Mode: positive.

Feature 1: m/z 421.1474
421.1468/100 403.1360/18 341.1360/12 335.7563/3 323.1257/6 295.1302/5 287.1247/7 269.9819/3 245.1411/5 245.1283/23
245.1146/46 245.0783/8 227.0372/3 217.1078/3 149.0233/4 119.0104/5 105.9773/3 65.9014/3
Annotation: Tentative composition C19H26NaO9+. Collision energy 30.
Peaks: 421.1468 = C19H26NaO9+ precursor; 403.1360 = C19H24NaO8+; 341.1360 = C18H22NaO5+; 295.1302 = C17H20NaO3+; 245.1146 = C13H18NaO3+; 245.0783 = C12H14NaO4+; 217.1078 = C10H17O5+; 149.0233 = C8H5O3+; 119.0104 = C5H4NaO2+

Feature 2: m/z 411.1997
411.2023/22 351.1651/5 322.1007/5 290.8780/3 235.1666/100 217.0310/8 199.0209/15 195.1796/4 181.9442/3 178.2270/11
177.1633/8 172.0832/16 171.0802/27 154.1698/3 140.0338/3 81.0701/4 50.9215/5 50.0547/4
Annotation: Likely formula C20H28N4O4 ([M+Na]+, ion C20H28N4NaO4+). This ion alone may not settle the call. Collision energy 30.
Peaks: 411.2023 = C20H28N4NaO4+ precursor; 177.1633 = C13H21+; 171.0802 = C12H11O+; 81.0701 = C6H9+

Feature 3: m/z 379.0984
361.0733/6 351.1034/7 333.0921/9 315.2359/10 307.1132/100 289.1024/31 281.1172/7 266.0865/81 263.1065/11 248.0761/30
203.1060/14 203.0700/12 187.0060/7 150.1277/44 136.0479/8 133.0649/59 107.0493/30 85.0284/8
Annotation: Small ions: 150.1277 C10H16N+, 107.0493 C7H7O+, 85.0284 C4H5O2+. Collision energy 30.

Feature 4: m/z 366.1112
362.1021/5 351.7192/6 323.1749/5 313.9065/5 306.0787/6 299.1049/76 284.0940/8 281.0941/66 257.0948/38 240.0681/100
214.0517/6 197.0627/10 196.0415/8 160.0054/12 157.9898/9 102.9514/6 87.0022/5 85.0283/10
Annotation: Tentative composition C16H20N3O5S+. This scan alone may not settle the call. Collision energy 30.

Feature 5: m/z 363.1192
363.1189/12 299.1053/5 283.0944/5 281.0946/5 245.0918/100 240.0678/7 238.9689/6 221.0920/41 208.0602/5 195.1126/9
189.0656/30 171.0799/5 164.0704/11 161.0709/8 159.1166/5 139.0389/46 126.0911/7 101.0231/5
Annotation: Tentative composition C17H19N2O7+. Collision energy 30.
Peaks: 363.1189 = C17H19N2O7+ precursor; 245.0918 = C13H13N2O3+; 221.0920 = C11H13N2O3+; 208.0602 = C10H10NO4+; 195.1126 = C10H15N2O2+; 189.0656 = C10H9N2O2+; 171.0799 = C12H11O+; 164.0704 = C9H10NO2+; 161.0709 = C9H9N2O+; 159.1166 = C12H15+; 139.0389 = C7H7O3+; 126.0911 = C7H12NO+; 101.0231 = C4H5O3+

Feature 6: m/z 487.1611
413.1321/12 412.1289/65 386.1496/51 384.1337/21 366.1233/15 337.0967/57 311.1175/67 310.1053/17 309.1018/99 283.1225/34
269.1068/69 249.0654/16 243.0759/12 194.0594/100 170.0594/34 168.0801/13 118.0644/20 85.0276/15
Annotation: Likely formula C26H22N4O6 ([M+H]+, ion C26H23N4O6+). Collision energy 25.
Peaks: 412.1289 = C24H18N3O4+; 386.1496 = C23H20N3O3+; 366.1233 = C23H16N3O2+; 337.0967 = C22H13N2O2+; 311.1175 = C21H15N2O+; 309.1018 = C21H13N2O+; 283.1225 = C20H15N2+; 269.1068 = C19H13N2+; 249.0654 = C15H9N2O2+; 243.0759 = C13H11N2O3+; 170.0594 = C11H8NO+; 168.0801 = C12H10N+; 118.0644 = C8H8N+

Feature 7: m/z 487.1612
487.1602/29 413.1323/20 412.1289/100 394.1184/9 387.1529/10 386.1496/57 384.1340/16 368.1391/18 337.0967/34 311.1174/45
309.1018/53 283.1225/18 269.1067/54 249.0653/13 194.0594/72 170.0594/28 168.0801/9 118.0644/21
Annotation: Likely formula C26H22N4O6 ([M+H]+, ion C26H23N4O6+). Collision energy 20.
Peaks: 487.1602 = C26H23N4O6+ precursor; 412.1289 = C24H18N3O4+; 394.1184 = C24H16N3O3+; 386.1496 = C23H20N3O3+; 384.1340 = C23H18N3O3+; 368.1391 = C23H18N3O2+; 337.0967 = C22H13N2O2+; 311.1174 = C21H15N2O+; 309.1018 = C21H13N2O+; 283.1225 = C20H15N2+; 249.0653 = C15H9N2O2+; 170.0594 = C11H8NO+; 168.0801 = C12H10N+; 118.0644 = C8H8N+

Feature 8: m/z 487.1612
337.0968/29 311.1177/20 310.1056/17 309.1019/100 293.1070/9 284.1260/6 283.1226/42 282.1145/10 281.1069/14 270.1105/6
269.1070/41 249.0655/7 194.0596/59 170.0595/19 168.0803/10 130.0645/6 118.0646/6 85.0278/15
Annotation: Likely formula C26H22N4O6 ([M+H]+, ion C26H23N4O6+). Collision energy 50.
Peaks: 337.0968 = C22H13N2O2+; 311.1177 = C21H15N2O+; 309.1019 = C21H13N2O+; 293.1070 = C21H13N2+; 283.1226 = C20H15N2+; 281.1069 = C20H13N2+; 269.1070 = C19H13N2+; 249.0655 = C15H9N2O2+; 194.0596 = C13H8NO+; 170.0595 = C11H8NO+; 168.0803 = C12H10N+; 130.0645 = C9H8N+; 118.0646 = C8H8N+; 85.0278 = C4H5O2+

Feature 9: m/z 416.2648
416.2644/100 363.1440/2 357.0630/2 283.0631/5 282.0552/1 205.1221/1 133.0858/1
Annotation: Composition C21H38NO7+; not identified further. This scan alone may not settle the call. Collision energy 10.

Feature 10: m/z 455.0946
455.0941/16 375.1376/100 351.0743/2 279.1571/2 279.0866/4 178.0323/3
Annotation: Likely formula C19H22N2O7S2 ([M+H]+, ion C19H23N2O7S2+). This scan alone may not settle the call. Collision energy 15.
Peaks: 455.0941 = C19H23N2O7S2+ precursor; 375.1376 = C19H23N2O4S+

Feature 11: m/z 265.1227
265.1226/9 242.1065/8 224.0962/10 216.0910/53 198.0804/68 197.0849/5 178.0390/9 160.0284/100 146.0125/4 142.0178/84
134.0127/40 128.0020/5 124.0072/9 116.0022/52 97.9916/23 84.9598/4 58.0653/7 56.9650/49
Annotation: Reads as calcium adduct ion (CaC12H21N2O2+). Collision energy 40.

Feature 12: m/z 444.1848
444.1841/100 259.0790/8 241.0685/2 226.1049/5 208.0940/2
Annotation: Tentative composition C18H31NNaO10+. Collision energy 15.
Peaks: 444.1841 = C18H31NNaO10+ precursor; 259.0790 = C9H16NaO7+; 241.0685 = C9H14NaO6+; 226.1049 = C9H17NNaO4+; 208.0940 = C9H15NNaO3+

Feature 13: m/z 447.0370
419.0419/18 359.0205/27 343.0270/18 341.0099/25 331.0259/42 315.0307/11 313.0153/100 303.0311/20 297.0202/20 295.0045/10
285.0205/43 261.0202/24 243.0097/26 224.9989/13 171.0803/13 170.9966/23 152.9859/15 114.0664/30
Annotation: Losses from the precursor: CO to 419.0419. Small ions: 171.0803 C12H11O+, 114.0664 C4H8N3O+. Collision energy 30.

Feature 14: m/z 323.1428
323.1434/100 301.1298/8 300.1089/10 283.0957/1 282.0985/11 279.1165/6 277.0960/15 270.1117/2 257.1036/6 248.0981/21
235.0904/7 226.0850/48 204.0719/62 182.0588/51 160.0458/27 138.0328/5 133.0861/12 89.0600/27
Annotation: Reads as iron adduct ion (FeC15H27N2O2+). This scan alone may not settle the call. Collision energy 15.

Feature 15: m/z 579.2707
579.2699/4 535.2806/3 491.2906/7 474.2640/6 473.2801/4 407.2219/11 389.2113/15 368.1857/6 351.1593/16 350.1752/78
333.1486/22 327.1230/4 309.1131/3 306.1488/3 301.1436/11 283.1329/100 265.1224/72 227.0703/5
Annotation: Likely formula C16H19NO4 ([2M+H]+, ion C32H39N2O8+). This ion alone may not settle the call. Collision energy 30.
Peaks: 579.2699 = C32H39N2O8+ precursor; 491.2906 = C30H39N2O4+; 474.2640 = C30H36NO4+; 407.2219 = C26H31O4+; 389.2113 = C26H29O3+; 368.1857 = C22H26NO4+; 351.1593 = C22H23O4+; 350.1752 = C22H24NO3+; 333.1486 = C22H21O3+; 327.1230 = C19H19O5+; 301.1436 = C18H21O4+; 283.1329 = C18H19O3+; 265.1224 = C18H17O2+; 227.0703 = C14H11O3+

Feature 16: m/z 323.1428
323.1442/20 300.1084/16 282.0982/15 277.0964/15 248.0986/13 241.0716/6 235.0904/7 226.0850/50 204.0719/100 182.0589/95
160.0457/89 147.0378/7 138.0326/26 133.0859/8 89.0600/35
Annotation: Reads as iron adduct ion (FeC15H27N2O2+). This scan alone may not settle the call. Collision energy 20.

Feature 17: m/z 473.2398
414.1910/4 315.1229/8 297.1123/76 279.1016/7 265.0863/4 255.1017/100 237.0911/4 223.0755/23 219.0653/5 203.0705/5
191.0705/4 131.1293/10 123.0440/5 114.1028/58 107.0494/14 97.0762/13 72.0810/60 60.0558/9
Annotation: Ranked ion formulas (unconfirmed): C24H33N4O6+ 0.39. Small ions: 131.1293 C5H15N4+, 114.1028 C5H12N3+, 107.0494 C7H7O+, 97.0762 C5H9N2+, 72.0810 C4H10N+. Collision energy 50.

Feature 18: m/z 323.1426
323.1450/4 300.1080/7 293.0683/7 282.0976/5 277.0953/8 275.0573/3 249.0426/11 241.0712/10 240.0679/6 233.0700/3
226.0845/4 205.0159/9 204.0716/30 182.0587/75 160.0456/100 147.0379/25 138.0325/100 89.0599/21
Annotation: Reads as iron adduct ion (FeC15H27N2O2+). This scan alone may not settle the call. Collision energy 30.

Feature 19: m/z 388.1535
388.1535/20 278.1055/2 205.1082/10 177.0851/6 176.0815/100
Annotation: [M+H]+ of C19H22ClN5O2; a weak lead is O=c1n(CCCN2CC[N+]([O-])(c3cccc(Cl)c3)CC2)nc2ccccn12 or something close to it. Collision energy 25.
Peaks: 388.1535 = C19H23ClN5O2+ precursor; 205.1082 = C10H13N4O+; 176.0815 = C9H10N3O+
Chance of each structure for C19H22ClN5O2 [M+H]+: O=c1n(CCCN2CC[N+]([O-])(c3cccc(Cl)c3)CC2)nc2ccccn12 (0.12); O=c1n(CCC[N+]2([O-])CCN(c3cccc(Cl)c3)CC2)nc2ccccn12 (0.10); none of these (0.78)

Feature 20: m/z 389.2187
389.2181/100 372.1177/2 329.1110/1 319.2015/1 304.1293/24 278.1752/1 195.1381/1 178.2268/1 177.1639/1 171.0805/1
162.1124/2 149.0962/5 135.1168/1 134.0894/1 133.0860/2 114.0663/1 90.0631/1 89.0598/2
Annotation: Likely formula C20H28N4O4 ([M+H]+, ion C20H29N4O4+). This scan alone may not settle the call. Collision energy 25.
Peaks: 389.2181 = C20H29N4O4+ precursor; 319.2015 = C18H27N2O3+; 304.1293 = C15H18N3O4+; 195.1381 = C12H19O2+; 162.1124 = C7H16NO3+; 149.0962 = C10H13O+; 135.1168 = C10H15+

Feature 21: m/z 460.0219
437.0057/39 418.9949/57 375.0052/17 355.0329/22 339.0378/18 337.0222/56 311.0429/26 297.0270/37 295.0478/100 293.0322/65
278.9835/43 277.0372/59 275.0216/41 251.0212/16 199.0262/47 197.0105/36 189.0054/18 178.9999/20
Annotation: Ranked ion formulas (unconfirmed): C20H9F3N3O5S+ 0.36. Collision energy 25.

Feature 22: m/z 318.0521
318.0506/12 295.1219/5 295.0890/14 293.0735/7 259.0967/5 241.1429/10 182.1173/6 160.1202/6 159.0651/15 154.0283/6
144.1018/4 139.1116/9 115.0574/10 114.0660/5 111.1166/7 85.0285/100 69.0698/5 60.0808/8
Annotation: Small ions: 111.1166 C8H15+, 85.0285 C4H5O2+, 60.0808 C3H10N+. Possible markers: 85.0285 (the acylcarnitine marker). Collision energy 30.

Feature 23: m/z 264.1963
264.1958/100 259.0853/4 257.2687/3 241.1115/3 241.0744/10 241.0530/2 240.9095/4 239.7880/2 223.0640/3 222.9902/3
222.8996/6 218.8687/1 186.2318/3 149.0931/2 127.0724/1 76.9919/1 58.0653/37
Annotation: [M+H]+ of C16H25NO2; a weak lead is Tramadol, COc1cccc(C2(O)CCCCC2CN(C)C)c1 or something close to it. Collision energy 10.
Peaks: 264.1958 = C16H26NO2+ precursor; 58.0653 = C3H8N+
Chance of each structure for C16H25NO2 [M+H]+: Tramadol, COc1cccc(C2(O)CCCCC2CN(C)C)c1 (0.44); Desvenlafaxine, CN(C)CC(c1ccc(O)cc1)C1(O)CCCCC1 (0.15); CC1CCCC(CN(C)C)C1(O)c1cccc(O)c1 (0.05); CC1CCC(CN(C)C)C(O)(c2cccc(O)c2)C1 (0.03); none of these (0.33)

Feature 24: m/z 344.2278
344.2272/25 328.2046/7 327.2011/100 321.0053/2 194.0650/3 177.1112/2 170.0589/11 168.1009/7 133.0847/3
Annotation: [M+NH4]+ of C14H30O8; best candidate, uncertain: heptaethylene glycol, OCCOCCOCCOCCOCCOCCOCCO. This scan alone may not settle the call. Collision energy 10.
Peaks: 344.2272 = C14H34NO8+ precursor; 327.2011 = C14H31O8+
Chance of each structure for C14H30O8 [M+NH4]+: heptaethylene glycol, OCCOCCOCCOCCOCCOCCOCCO (0.58); none of these (0.42)

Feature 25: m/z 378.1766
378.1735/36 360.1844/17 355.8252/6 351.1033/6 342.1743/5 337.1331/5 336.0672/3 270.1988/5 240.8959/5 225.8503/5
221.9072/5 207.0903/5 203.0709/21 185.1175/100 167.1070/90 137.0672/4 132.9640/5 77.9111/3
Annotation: Tentative composition C16H28NO9+. This scan alone may not settle the call. Collision energy 10.
Peaks: 378.1735 = C16H28NO9+ precursor; 203.0709 = C12H11O3+; 185.1175 = C10H17O3+; 167.1070 = C10H15O2+

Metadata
Organism listed for the study: Homo sapiens
Study: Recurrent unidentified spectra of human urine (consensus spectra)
